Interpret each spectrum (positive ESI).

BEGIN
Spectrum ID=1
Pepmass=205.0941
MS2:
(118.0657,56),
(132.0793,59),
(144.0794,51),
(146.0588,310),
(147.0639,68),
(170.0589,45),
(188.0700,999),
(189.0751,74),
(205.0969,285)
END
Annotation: [M+H]+ of C11H12N2O2, probably Tryptophan, NC(Cc1c[nH]c2ccccc12)C(=O)O. (p = 0.81). RT 46 s.
Fragment ions: 205.0969 = C11H13N2O2+ precursor; 188.0700 = C11H10NO2+; 170.0589 = C11H8NO+; 146.0588 = C9H8NO+; 144.0794 = C10H10N+; 132.0793 = C9H10N+; 118.0657 = C8H8N+
Ranked candidates for C11H12N2O2 [M+H]+: 81% Tryptophan, NC(Cc1c[nH]c2ccccc12)C(=O)O; 19% something else

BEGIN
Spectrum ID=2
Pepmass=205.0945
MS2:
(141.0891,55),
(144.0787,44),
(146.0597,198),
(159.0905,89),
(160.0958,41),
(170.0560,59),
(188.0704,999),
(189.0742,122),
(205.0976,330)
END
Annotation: [M+H]+ of C11H12N2O2, probably Tryptophan, NC(Cc1c[nH]c2ccccc12)C(=O)O. Likely class: Indoles and derivatives. (p = 0.80). RT 81 s.
Fragment ions: 205.0976 = C11H13N2O2+ precursor; 188.0704 = C11H10NO2+; 159.0905 = C10H11N2+ tryptophan immonium; 146.0597 = C9H8NO+; 144.0787 = C10H10N+
Ranked candidates for C11H12N2O2 [M+H]+: 80% Tryptophan, NC(Cc1c[nH]c2ccccc12)C(=O)O; 20% something else

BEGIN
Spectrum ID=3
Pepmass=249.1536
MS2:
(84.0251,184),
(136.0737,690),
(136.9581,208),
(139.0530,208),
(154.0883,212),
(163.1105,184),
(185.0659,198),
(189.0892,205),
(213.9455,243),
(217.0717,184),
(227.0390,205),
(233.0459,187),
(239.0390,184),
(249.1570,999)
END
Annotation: Tentative composition C12H22N2NaO2+. This scan alone may not settle the call. Some main peaks are unassigned, so the spectrum may be mixed. RT 97 s.

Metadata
Organism: Homo sapiens
MS platform: maXis
Method: maXis Impact, ESI positive
Extract: ethanol-water (1:1)
Time: 4 months after first collection (Time2)
Material: hand skin swab
Data set: Trace detection 10 volunteers 4 months later Time2
